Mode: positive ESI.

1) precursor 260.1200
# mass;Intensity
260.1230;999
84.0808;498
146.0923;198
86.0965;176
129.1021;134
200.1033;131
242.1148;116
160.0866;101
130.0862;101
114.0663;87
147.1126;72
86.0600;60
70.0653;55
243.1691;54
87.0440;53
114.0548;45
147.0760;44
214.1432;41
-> Small ions: 160.0866 C9H10N3+, 147.1126 C6H15N2O2+, 147.0760 C5H11N2O3+, 146.0923 C5H12N3O2+, 130.0862 C6H12NO2+, 129.1021 C6H13N2O+, 87.0440 C4H7O2+, 86.0600 C4H8NO+, 70.0653 C4H8N+. Formula: undetermined. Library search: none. It comes off at 0.4 min.

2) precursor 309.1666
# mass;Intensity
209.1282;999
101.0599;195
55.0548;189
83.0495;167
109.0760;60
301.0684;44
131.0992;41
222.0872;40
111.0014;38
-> Small ions: 109.0760 C6H9N2+, 101.0599 C5H9O2+, 83.0495 C5H7O+, 55.0548 C4H7+. Tentative formulas, best first: C13H21N6O3+ 0.27. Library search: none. It comes off at 2.3 min.

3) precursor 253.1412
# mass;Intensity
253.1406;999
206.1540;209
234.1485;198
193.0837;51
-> Best ion formula, uncertain: C12H22NaO4+. It comes off at 3.0 min.

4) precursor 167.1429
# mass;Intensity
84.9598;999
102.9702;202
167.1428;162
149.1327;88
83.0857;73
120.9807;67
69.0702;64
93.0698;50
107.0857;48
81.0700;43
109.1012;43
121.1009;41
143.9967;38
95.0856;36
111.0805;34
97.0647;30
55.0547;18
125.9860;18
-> Composition C11H19O+; not identified further. Some main peaks are unassigned, so the spectrum may be mixed. It comes off at 4.4 min.

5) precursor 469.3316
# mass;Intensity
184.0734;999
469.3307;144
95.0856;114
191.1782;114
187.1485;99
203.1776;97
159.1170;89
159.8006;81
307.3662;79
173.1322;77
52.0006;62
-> Small ions: 173.1322 C13H17+, 159.1170 C12H15+, 95.0856 C7H11+. Tentative formulas, best first: C30H45O4+ 0.47. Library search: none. It comes off at 5.5 min.

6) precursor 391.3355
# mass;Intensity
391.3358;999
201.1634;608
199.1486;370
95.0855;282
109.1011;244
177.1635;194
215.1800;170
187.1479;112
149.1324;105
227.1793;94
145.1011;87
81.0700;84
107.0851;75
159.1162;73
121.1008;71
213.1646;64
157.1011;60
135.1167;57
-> Best ion formula, uncertain: C29H43+. Another ion of the same compound would help confirm this. It comes off at 8.0 min.
Peaks: m/z 391.3358 C29H43+ precursor; m/z 227.1793 C17H23+; m/z 215.1800 C16H23+; m/z 213.1646 C16H21+; m/z 201.1634 C15H21+; m/z 199.1486 C15H19+; m/z 187.1479 C14H19+; m/z 177.1635 C13H21+; m/z 159.1162 C12H15+; m/z 157.1011 C12H13+; m/z 149.1324 C11H17+; m/z 145.1011 C11H13+; m/z 135.1167 C10H15+; m/z 121.1008 C9H13+; m/z 109.1011 C8H13+; m/z 107.0851 C8H11+; m/z 95.0855 C7H11+; m/z 81.0700 C6H9+

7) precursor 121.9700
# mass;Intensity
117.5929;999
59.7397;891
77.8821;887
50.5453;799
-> Likely inorganic or metal-containing ion. A better scan would help confirm this. It comes off at 10.7 min.

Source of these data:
Species: Rattus
Instrument: Q Exactive
Preparation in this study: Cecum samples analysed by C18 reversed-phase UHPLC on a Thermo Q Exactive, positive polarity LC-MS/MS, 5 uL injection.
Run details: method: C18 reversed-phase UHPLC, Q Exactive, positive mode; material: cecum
Study: SEED - Rat Cecum
Tags: SEED, CMI, rat, cecum
Accession: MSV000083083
